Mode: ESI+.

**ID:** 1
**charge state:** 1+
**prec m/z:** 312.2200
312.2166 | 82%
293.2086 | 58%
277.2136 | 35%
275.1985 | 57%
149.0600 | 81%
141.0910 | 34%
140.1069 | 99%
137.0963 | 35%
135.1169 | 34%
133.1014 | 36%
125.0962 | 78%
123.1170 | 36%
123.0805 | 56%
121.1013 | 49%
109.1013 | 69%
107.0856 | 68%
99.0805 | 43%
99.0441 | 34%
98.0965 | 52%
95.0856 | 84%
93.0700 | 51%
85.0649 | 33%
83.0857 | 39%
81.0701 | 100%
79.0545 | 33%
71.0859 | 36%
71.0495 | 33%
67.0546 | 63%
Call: Tentative composition C17H30NO4+. Confidence 0.72. Retention 3.0 min.
Peak formulas, by exact mass: 67.0546 C5H7+; 71.0495 C4H7O+; 71.0859 C5H11+; 79.0545 C6H7+; 81.0701 C6H9+; 83.0857 C6H11+; 85.0649 C5H9O+; 93.0700 C7H9+; 95.0856 C7H11+; 98.0965 C6H12N+; 99.0441 C5H7O2+; 99.0805 C6H11O+; 107.0856 C8H11+; 109.1013 C8H13+; 121.1013 C9H13+; 123.0805 C8H11O+; 123.1170 C9H15+; 125.0962 C8H13O+; 133.1014 C10H13+; 135.1169 C10H15+; 137.0963 C9H13O+; 140.1069 C8H14NO+; 141.0910 C8H13O2+; 149.0600 C9H9O2+; 312.2166 C17H30NO4+ precursor

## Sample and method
Organism or sample type: Homo sapiens
Mass spectrometer: Q Exactive
Sample metadata: method: C18 reverse phase, positive ESI, Q Exactive; material: arm skin swab; time: day 6; extract: ethanol-water (9:1)
